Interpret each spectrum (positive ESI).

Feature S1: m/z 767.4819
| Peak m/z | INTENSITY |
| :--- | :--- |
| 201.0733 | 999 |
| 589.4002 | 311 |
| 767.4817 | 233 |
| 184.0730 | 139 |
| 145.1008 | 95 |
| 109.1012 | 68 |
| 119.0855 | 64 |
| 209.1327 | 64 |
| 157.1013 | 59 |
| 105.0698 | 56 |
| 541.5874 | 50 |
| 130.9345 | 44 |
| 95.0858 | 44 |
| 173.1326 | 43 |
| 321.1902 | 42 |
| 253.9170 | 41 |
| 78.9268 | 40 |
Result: C47H68NaO7+; most likely C47H68O7 as [M+Na]+. No structure assigned. Class: Prenol lipids. Confidence 0.89. RT = 497 s.
Fragment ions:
- m/z 95.0858 C7H11+
- m/z 105.0698 C8H9+
- m/z 109.1012 C8H13+
- m/z 119.0855 C9H11+
- m/z 145.1008 C11H13+
- m/z 157.1013 C12H13+
- m/z 173.1326 C13H17+
- m/z 184.0730 C9H12O4+•
- m/z 201.0733 C7H14NaO5+
- m/z 209.1327 C16H17+
- m/z 321.1902 C15H29O7+
- m/z 589.4002 C40H54NaO2+
- m/z 767.4817 precursor

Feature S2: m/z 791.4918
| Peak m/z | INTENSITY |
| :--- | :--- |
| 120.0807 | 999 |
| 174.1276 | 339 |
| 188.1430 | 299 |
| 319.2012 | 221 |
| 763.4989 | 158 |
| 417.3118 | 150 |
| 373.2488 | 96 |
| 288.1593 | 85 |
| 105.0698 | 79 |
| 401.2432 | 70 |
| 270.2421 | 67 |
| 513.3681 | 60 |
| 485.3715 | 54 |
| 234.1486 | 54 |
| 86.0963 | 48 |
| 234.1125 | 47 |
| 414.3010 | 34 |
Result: Best ion formula, uncertain: C45H67N4O8+. A better scan would help confirm this. Confidence 0.62. RT = 495 s.
Fragment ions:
- m/z 86.0963 C5H12N+
- m/z 105.0698 C8H9+
- m/z 120.0807 C8H10N+
- m/z 174.1276 C12H16N+
- m/z 188.1430 C13H18N+
- m/z 234.1125 C13H16NO3+
- m/z 234.1486 C14H20NO2+
- m/z 270.2421 C16H32NO2+
- m/z 288.1593 C17H22NO3+
- m/z 319.2012 C18H27N2O3+
- m/z 373.2488 C22H33N2O3+
- m/z 401.2432 C23H33N2O4+
- m/z 417.3118 C25H41N2O3+
- m/z 513.3681 C31H49N2O4+
- m/z 763.4989 C44H67N4O7+ (loss of CO)

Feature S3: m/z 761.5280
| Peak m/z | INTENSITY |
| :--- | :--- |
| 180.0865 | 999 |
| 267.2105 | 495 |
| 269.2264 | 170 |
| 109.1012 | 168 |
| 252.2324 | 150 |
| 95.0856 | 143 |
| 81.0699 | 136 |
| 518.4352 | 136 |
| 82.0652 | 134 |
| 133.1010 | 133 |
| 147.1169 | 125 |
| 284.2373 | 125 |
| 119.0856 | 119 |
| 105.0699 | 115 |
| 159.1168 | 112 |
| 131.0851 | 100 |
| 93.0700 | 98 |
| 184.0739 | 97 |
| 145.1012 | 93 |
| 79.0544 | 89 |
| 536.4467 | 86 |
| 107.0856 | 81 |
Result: Low-mass fragments fit 159.1168 C12H15+, 147.1169 C11H15+, 145.1012 C11H13+, 133.1010 C10H13+, 131.0851 C10H11+, 119.0856 C9H11+, 109.1012 C8H13+, 107.0856 C8H11+, 105.0699 C8H9+, 95.0856 C7H11+, 93.0700 C7H9+, 82.0652 C5H8N+, 81.0699 C6H9+, 79.0544 C6H7+. No confident formula. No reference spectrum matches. RT = 496 s

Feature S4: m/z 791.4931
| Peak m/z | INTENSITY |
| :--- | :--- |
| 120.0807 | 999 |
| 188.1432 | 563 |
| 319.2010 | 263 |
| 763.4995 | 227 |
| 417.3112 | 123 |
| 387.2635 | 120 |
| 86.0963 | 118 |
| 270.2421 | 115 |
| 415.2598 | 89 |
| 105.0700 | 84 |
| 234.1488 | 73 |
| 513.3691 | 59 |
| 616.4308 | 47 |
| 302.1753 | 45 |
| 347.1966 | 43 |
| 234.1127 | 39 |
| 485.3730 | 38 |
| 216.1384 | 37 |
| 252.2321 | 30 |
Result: Best ion formula, uncertain: C45H67N4O8+. Confidence 0.61. RT = 490 s.
Fragment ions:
- m/z 86.0963 C5H12N+
- m/z 105.0700 C8H9+
- m/z 120.0807 C8H10N+
- m/z 188.1432 C13H18N+
- m/z 234.1488 C14H20NO2+
- m/z 270.2421 C16H32NO2+
- m/z 302.1753 C18H24NO3+
- m/z 319.2010 C18H27N2O3+
- m/z 347.1966 C19H27N2O4+
- m/z 387.2635 C23H35N2O3+
- m/z 415.2598 C24H35N2O4+
- m/z 417.3112 C25H41N2O3+
- m/z 513.3691 C31H49N2O4+
- m/z 616.4308 C35H58N3O6+
- m/z 763.4995 C44H67N4O7+ (loss of CO)

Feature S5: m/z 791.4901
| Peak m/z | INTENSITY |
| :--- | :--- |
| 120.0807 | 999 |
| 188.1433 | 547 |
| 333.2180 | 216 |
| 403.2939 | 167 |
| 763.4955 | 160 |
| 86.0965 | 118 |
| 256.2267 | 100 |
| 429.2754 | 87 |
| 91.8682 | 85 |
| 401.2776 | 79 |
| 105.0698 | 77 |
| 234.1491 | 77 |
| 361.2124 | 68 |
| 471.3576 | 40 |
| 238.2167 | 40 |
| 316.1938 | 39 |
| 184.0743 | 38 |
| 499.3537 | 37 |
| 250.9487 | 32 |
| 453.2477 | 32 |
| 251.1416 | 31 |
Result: Best ion formula, uncertain: C45H67N4O8+. Confidence 0.70. RT = 484 s.
Fragment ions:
- m/z 86.0965 C5H12N+
- m/z 105.0698 C8H9+
- m/z 120.0807 C8H10N+
- m/z 188.1433 C13H18N+
- m/z 234.1491 C14H20NO2+
- m/z 238.2167 C15H28NO+
- m/z 256.2267 C15H30NO2+
- m/z 333.2180 C19H29N2O3+
- m/z 361.2124 C20H29N2O4+
- m/z 403.2939 C24H39N2O3+
- m/z 429.2754 C25H37N2O4+
- m/z 471.3576 C29H47N2O3+

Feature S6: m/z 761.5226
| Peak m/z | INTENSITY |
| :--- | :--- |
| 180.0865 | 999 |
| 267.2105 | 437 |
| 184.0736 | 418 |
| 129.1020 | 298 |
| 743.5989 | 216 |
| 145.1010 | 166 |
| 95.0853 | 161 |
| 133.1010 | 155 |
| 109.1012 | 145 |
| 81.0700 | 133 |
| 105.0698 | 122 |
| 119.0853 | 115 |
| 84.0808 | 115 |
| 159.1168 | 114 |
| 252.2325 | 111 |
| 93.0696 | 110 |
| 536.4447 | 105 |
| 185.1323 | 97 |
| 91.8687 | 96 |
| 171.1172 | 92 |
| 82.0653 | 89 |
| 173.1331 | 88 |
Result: Low-mass fragments fit 173.1331 C13H17+, 171.1172 C13H15+, 159.1168 C12H15+, 145.1010 C11H13+, 133.1010 C10H13+, 119.0853 C9H11+, 109.1012 C8H13+, 105.0698 C8H9+, 95.0853 C7H11+, 93.0696 C7H9+, 84.0808 C5H10N+, 82.0653 C5H8N+, 81.0700 C6H9+. No confident formula. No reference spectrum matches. RT = 499 s

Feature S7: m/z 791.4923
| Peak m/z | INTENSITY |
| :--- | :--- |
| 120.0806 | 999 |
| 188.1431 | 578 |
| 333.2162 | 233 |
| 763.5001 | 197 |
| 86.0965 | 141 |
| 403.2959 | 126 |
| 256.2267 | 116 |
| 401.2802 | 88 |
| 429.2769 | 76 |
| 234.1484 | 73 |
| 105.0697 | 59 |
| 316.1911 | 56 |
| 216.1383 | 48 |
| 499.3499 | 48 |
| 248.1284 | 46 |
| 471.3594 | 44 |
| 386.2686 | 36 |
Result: C45H67N4O8+; most likely C45H66N4O8 as [M+H]+. No structure assigned. Confidence 0.70. RT = 483 s.
Fragment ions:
- m/z 86.0965 C5H12N+
- m/z 105.0697 C8H9+
- m/z 120.0806 C8H10N+
- m/z 188.1431 C13H18N+
- m/z 216.1383 C14H18NO+
- m/z 234.1484 C14H20NO2+
- m/z 248.1284 C14H18NO3+
- m/z 256.2267 C15H30NO2+
- m/z 316.1911 C19H26NO3+
- m/z 333.2162 C19H29N2O3+
- m/z 401.2802 C24H37N2O3+
- m/z 403.2959 C24H39N2O3+
- m/z 471.3594 C29H47N2O3+
- m/z 499.3499 C25H47N4O6+
- m/z 763.5001 C44H67N4O7+ (loss of CO)

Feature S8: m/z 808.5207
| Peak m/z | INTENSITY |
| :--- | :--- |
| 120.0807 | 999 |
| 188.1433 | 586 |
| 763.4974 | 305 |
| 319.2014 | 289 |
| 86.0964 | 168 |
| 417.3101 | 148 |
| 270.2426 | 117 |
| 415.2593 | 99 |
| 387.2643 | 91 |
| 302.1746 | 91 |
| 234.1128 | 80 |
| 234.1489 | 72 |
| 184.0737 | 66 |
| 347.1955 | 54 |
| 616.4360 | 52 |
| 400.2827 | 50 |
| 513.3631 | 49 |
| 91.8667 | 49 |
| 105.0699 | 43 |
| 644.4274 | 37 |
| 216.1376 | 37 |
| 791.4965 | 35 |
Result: Best ion formula, uncertain: C45H70N5O8+. A better scan would help confirm this. Confidence 0.68. RT = 493 s.
Fragment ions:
- m/z 86.0964 C5H12N+
- m/z 105.0699 C8H9+
- m/z 120.0807 C8H10N+
- m/z 188.1433 C13H18N+
- m/z 234.1128 C13H16NO3+
- m/z 234.1489 C14H20NO2+
- m/z 270.2426 C16H32NO2+
- m/z 302.1746 C18H24NO3+
- m/z 319.2014 C18H27N2O3+
- m/z 347.1955 C19H27N2O4+
- m/z 387.2643 C23H35N2O3+
- m/z 415.2593 C24H35N2O4+
- m/z 417.3101 C25H41N2O3+
- m/z 513.3631 C26H49N4O6+
- m/z 616.4360 C40H58NO4+
- m/z 763.4974 C44H67N4O7+ (loss of CH3NO)

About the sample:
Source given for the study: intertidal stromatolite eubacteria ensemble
Mass spectrometer: Q Exactive
Preparation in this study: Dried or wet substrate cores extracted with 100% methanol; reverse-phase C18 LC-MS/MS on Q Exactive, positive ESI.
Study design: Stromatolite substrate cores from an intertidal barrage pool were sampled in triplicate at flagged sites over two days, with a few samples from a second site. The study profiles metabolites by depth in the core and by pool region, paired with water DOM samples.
Extract: methanol (100%)
Material: stromatolite substrate core
Setting: Middle of pool
Time: day 2
Core depth: middle
Method: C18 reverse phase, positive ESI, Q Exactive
Data set: South African (Nov 2018) and San Diego (Jan 2019) stromatolites tissue/substrate only ESI+
Accession: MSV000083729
